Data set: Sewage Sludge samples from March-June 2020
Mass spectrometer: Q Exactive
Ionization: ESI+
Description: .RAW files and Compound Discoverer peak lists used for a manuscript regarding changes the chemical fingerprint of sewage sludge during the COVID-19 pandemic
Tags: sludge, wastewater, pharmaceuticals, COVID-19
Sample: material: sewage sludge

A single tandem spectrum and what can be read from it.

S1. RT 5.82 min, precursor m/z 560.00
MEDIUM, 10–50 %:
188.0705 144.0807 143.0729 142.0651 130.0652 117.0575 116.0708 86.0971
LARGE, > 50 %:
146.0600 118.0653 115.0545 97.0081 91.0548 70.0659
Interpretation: Reads as inorganic or metal-containing ion. A better scan would help confirm this. (p = 0.78)
